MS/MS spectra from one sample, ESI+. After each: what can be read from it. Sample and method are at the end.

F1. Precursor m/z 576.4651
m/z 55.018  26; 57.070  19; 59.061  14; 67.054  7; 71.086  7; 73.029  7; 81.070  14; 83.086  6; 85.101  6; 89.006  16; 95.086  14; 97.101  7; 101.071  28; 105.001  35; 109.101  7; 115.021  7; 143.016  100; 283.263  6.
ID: Formula candidates: C32H66NO5S+, score 0.83. If C32H66NO5S+: assigned ions: 283.263 C18H35O2+, 143.016 C6H7O2S+, 115.021 C5H7OS+, 109.101 C8H13+, 105.001 C3H5O2S+, 97.101 C7H13+, 95.086 C7H11+, 89.006 C3H5OS+, 85.101 C6H13+, 83.086 C6H11+, 81.070 C6H9+, 73.029 C3H5O2+, 71.086 C5H11+, 67.054 C5H7+, 57.070 C4H9+, 55.018 C3H3O+. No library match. It comes off at 548 s.

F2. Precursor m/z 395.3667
m/z 57.070  63 [C4H9+]; 69.070  71 [C5H9+]; 71.086  68 [C5H11+]; 81.070  98 [C6H9+]; 83.086  55 [C6H11+]; 85.101  40 [C6H13+]; 89.060  47; 95.086  77 [C7H11+]; 97.101  37 [C7H13+]; 109.101  53 [C8H13+]; 133.101  66 [C10H13+]; 135.117  39 [C10H15+]; 145.101  86 [C11H13+]; 147.117  93 [C11H15+]; 159.117  91; 161.133  66; 173.132  33; 395.368  100 [C29H47+ precursor].
ID: Ion C29H47+, likely [M+H-2H2O]+ of C29H50O2; structure open. Likely class: Steroids and steroid derivatives. It comes off at 548 s.

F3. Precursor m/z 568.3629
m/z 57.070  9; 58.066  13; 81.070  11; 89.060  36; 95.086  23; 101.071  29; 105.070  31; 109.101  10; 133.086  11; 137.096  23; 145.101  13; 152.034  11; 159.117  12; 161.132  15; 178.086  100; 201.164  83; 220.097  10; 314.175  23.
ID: Low-mass fragments fit 145.101 C11H13+, 137.096 C9H13O+, 133.086 C6H13O3+, 109.101 C8H13+, 105.070 C8H9+, 101.071 C4H9N2O+, 95.086 C7H11+, 89.060 C4H9O2+, 81.070 C6H9+, 58.066 C3H8N+, 57.070 C4H9+. No confident formula. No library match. It comes off at 550 s.

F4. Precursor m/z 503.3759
m/z 55.018  2; 57.070  25 [C4H9+]; 69.070  3; 71.086  24 [C5H11+]; 73.028  30 [C3H5O2+]; 77.005  2; 83.086  11 [C6H11+]; 85.101  17 [C6H13+]; 89.060  3; 96.924  6; 97.101  7 [C7H13+]; 99.117  3; 101.071  2; 105.001  100 [C3H5O2S+]; 123.011  2; 165.801  1; 302.315  2; 379.342  2.
ID: Best ion formula, uncertain: C28H55O5S+. Likely class: Carboxylic acids and derivatives. It comes off at 550 s.

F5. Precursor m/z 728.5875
m/z 57.070  23 [C4H9+]; 59.061  11; 60.045  3; 69.070  4; 71.086  24 [C5H11+]; 73.065  7 [C4H9O+]; 83.086  8 [C6H11+]; 85.101  20 [C6H13+]; 87.044  9 [C4H7O2+]; 89.060  100; 95.086  3; 97.102  6 [C7H13+]; 101.071  31; 107.070  3; 117.091  3; 130.086  8; 133.086  41; 177.112  10.
ID: Tentatively CCCCCCCCCCCCCCCCCCOCCOCCOCCOCCOCCOCCOCCOCCOCCOCCO or a related isomer (C38H78O11, [M+NH4]+). Likely class: Organooxygen compounds. It comes off at 550 s.
Possible structures for C38H78O11 [M+NH4]+ (probability): CCCCCCCCCCCCCCCCCCOCCOCCOCCOCCOCCOCCOCCOCCOCCOCCO, p=0.67; none of these, p=0.33

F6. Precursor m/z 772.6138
m/z 57.070  14 [C4H9+]; 59.050  12 [C3H7O+]; 59.061  33; 69.070  10 [C5H9+]; 71.086  30 [C5H11+]; 73.065  6 [C4H9O+]; 81.070  8 [C6H9+]; 85.101  6 [C6H13+]; 89.060  64 [C4H9O2+]; 95.086  8 [C7H11+]; 97.101  10 [C7H13+]; 101.071  100; 121.102  6 [C9H13+]; 133.086  33 [C6H13O3+]; 184.074  13 [C9H12O4+•]; 262.254  21 [C18H32N+]; 321.844  6; 490.425  7.
ID: Best ion formula, uncertain: C40H86NO12+. It comes off at 553 s.

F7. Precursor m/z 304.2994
m/z 58.065  6 [C3H8N+]; 89.060  2; 91.054  18 [C7H7+]; 96.917  1; 212.237  22 [C14H30N+ (loss of C7H8)]; 213.241  3; 302.272  2; 302.305  7; 304.300  100 [C21H38N+ precursor].
ID: [M]+ of C21H38N; probably Benzododecinium, CCCCCCCCCCCC[N+](C)(C)Cc1ccccc1 or a near isomer. Likely class: Benzene and substituted derivatives. It comes off at 556 s.
Possible structures for C21H38N [M]+ (probability): Benzododecinium, CCCCCCCCCCCC[N+](C)(C)Cc1ccccc1, p=0.77; none of these, p=0.23

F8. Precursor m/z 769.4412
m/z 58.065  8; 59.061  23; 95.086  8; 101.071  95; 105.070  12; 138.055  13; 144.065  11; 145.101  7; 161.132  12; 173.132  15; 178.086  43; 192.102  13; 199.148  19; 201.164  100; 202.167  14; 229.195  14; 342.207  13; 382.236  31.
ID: Low-mass fragments fit 145.101 C11H13+, 144.065 C6H10NO3+, 138.055 C7H8NO2+, 105.070 C8H9+, 101.071 C4H9N2O+, 95.086 C7H11+, 59.061 C2H7N2+, 58.065 C3H8N+. No confident formula. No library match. It comes off at 558 s.

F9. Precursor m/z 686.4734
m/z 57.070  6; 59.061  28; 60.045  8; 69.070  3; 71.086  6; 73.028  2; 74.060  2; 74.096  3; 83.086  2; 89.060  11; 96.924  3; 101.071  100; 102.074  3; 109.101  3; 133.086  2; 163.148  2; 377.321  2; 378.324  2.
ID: Low-mass fragments fit 101.071 C4H9N2O+, 89.060 C4H9O2+, 71.086 C5H11+, 60.045 C2H6NO+, 59.061 C2H7N2+, 57.070 C4H9+. Formula candidates: C39H64N3O7+, score 0.23. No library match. It comes off at 558 s.

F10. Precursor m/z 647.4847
m/z 57.070  2 [C4H9+]; 59.050  3 [C3H7O+]; 59.061  2; 81.070  2 [C6H9+]; 83.086  2 [C6H11+]; 97.101  3 [C7H13+]; 101.071  15; 115.087  3; 184.073  2; 313.272  2; 335.219  24 [C18H32NaO4+]; 391.246  10 [C21H36NaO5+]; 507.368  2 [C30H51O6+]; 533.379  2; 591.362  2; 592.357  2; 645.478  7; 647.486  100 [C37H68NaO7+ precursor].
ID: Best ion formula, uncertain: C37H68NaO7+. It comes off at 560 s.

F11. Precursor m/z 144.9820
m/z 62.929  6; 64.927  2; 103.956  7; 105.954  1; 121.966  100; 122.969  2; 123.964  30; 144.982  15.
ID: Likely inorganic or metal-containing ion. It comes off at 561 s.

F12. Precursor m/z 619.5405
m/z 59.049  2; 69.070  2; 70.065  8 [C4H8N+]; 83.085  2; 95.086  2; 101.071  2; 109.101  1; 115.087  100 [C5H11N2O+]; 116.090  5; 121.101  1; 141.066  5 [C6H9N2O2+]; 157.097  2; 209.189  5 [C14H25O+]; 277.264  2; 305.258  10 [C19H33N2O+]; 323.269  15 [C19H35N2O2+]; 324.273  2; 341.278  4.
ID: Best ion formula, uncertain: C38H71N2O4+. Likely class: Carboxylic acids and derivatives. It comes off at 561 s.
Possible structures for C38H72N2O5 [M+H-H2O]+ (probability): CCCCCCCCCC=CCCCCCCCC(=O)OC(CCCCCC)CCCCCCC(=O)NC(CCCN)C(=O)O, p=0.13; CCCCCCCCCCCC(CC(=O)NC(CCCN)C(=O)O)OC(=O)CCCCCCCCCC1CC1CCCCCC (in silico), p=0.03; none of these, p=0.84

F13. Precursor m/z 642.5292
m/z 57.070  29 [C4H9+]; 67.054  15 [C5H7+]; 71.086  25 [C5H11+]; 81.070  26 [C6H9+]; 83.086  17 [C6H11+]; 85.101  20 [C6H13+]; 89.060  19; 93.070  15 [C7H9+]; 95.086  23 [C7H11+]; 101.071  30; 109.102  27 [C8H13+]; 313.272  35; 345.251  78; 346.255  24; 467.375  14 [C28H51O5+]; 507.405  19; 640.949  18; 642.527  100 [C37H72NO7+ precursor].
ID: Best ion formula, uncertain: C37H72NO7+. It comes off at 561 s.

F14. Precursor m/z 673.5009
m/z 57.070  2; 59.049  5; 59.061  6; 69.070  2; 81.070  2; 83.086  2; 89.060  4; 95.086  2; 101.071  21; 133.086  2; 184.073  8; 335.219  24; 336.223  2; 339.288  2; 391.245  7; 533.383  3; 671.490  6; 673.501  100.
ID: Low-mass fragments fit 133.086 C6H13O3+, 101.071 C4H9N2O+, 95.086 C7H11+, 89.060 C4H9O2+, 83.086 C6H11+, 81.070 C6H9+, 69.070 C5H9+, 59.061 C2H7N2+, 59.049 C3H7O+, 57.070 C4H9+. No confident formula. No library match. It comes off at 561 s.

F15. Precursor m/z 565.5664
m/z 59.061  2; 71.086  3; 72.081  3; 83.086  2; 95.085  3; 97.101  2; 101.071  5 [C4H9N2O+]; 109.101  2; 281.295  24 [C18H37N2+]; 282.279  92 [C18H36NO+]; 283.282  17; 299.306  18 [C18H39N2O+]; 300.308  5; 309.326  26 [C20H41N2+]; 310.310  100 [C20H40NO+]; 311.313  18; 327.337  26 [C20H43N2O+]; 328.340  5.
ID: [M+H]+ of C36H72N2O2; probably N-[2-(hexadecanoylamino)ethyl]octadecanamide, CCCCCCCCCCCCCCCCCC(=O)NCCNC(=O)CCCCCCCCCCCCCCC or a near isomer. Likely class: Fatty Acyls. It comes off at 566 s.
Possible structures for C36H72N2O2 [M+H]+ (probability): N-[2-(hexadecanoylamino)ethyl]octadecanamide, CCCCCCCCCCCCCCCCCC(=O)NCCNC(=O)CCCCCCCCCCCCCCC, p=0.73; none of these, p=0.27

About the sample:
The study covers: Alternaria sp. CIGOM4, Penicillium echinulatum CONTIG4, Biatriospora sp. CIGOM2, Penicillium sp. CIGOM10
Mass spectrometer: Q Exactive Plus
Extract: methanol-chloroform 1:1, defatted with hexane
Material: fungal solid rice culture extract
Dataset: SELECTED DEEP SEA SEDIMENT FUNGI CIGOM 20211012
